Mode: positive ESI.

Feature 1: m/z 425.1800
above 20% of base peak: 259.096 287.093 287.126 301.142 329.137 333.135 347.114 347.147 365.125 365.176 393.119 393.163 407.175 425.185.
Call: Tentative composition C21H29O9+. Observed at 320 s.

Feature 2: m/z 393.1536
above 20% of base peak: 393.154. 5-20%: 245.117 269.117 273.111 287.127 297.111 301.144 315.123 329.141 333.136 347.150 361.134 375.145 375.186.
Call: Likely formula C20H24O8 ([M+H]+, ion C20H25O8+). Observed at 320 s.

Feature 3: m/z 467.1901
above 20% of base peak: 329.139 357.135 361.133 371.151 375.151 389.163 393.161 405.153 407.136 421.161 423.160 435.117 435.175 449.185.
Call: Tentative composition C23H31O10+. This scan alone may not settle the call. Observed at 350 s.

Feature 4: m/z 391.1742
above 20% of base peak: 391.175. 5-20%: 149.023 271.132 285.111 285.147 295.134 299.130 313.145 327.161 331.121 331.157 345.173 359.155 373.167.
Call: The ion is C21H27O7+. This scan alone may not settle the call. Observed at 348 s.

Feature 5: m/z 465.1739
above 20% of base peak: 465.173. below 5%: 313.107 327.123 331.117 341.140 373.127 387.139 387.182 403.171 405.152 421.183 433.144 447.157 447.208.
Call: Tentative composition C23H29O10+. This scan alone may not settle the call. Observed at 357 s.

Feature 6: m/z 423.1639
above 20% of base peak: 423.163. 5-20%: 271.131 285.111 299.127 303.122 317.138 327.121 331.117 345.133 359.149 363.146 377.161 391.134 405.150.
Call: Likely formula C21H26O9 ([M+H]+, ion C21H27O9+). Estimated probability 0.81. Observed at 344 s.
Peaks: 423.163 = C21H27O9+ (precursor); 359.149 = C20H23O6+; 345.133 = C19H21O6+; 331.117 = C18H19O6+; 327.121 = C19H19O5+; 317.138 = C18H21O5+; 303.122 = C17H19O5+; 299.127 = C18H19O4+; 285.111 = C17H17O4+; 271.131 = C17H19O3+

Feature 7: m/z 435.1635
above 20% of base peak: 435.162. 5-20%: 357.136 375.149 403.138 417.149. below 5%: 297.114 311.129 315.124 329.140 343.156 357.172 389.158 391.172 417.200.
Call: The ion is C22H27O9+. This scan alone may not settle the call. Observed at 339 s.

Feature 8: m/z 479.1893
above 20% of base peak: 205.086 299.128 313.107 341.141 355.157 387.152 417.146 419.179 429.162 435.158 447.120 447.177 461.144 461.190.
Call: Tentative composition C24H31O10+. This scan alone may not settle the call. Observed at 315 s.

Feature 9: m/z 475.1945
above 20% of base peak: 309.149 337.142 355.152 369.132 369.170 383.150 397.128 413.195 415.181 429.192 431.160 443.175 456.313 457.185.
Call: Tentative composition C25H31O9+. This scan alone may not settle the call. Estimated probability 0.81. Observed at 362 s.
Peaks: 457.185 = C25H29O8+; 413.195 = C24H29O6+; 397.128 = C22H21O7+; 369.132 = C21H21O6+; 355.152 = C21H23O5+; 337.142 = C21H21O4+

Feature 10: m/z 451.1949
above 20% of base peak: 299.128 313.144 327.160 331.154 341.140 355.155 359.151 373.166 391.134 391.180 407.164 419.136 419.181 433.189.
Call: Tentative composition C23H31O9+. This scan alone may not settle the call. Observed at 357 s.

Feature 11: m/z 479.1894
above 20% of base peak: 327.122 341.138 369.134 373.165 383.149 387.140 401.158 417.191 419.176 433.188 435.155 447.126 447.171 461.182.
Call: Tentative composition C24H31O10+. Observed at 341 s.

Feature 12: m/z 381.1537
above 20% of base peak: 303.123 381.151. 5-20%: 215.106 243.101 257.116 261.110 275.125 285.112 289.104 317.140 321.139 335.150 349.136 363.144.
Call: Likely formula C19H24O8 ([M+H]+, ion C19H25O8+). Observed at 332 s.

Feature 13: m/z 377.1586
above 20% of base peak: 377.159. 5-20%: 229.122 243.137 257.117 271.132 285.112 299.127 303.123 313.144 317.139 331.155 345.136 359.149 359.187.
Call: Likely formula C20H24O7 ([M+H]+, ion C20H25O7+). Observed at 347 s.

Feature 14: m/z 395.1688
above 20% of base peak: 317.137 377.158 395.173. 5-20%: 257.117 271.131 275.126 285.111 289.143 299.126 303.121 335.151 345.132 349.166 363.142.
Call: Losses from the precursor: H2O to 377.158, CH4O to 363.142. Formula: undetermined. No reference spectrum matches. Observed at 357 s.

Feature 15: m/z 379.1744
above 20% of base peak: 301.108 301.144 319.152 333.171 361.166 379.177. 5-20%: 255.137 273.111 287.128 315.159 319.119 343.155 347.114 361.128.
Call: Losses from the precursor: C2H4O2 to 319.152. Formula: undetermined. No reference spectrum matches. Observed at 336 s.

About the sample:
Source given for the study: environmental samples
Mass spectrometer: Q Exactive
Study design: Deep (>500 m) Pacific Ocean seawater samples from several sites were analysed for refractory dissolved organic matter by untargeted mass spectrometry. The design is descriptive across sampling sites, with blanks and standards as controls.
Material: deep seawater dissolved organic matter
Setting: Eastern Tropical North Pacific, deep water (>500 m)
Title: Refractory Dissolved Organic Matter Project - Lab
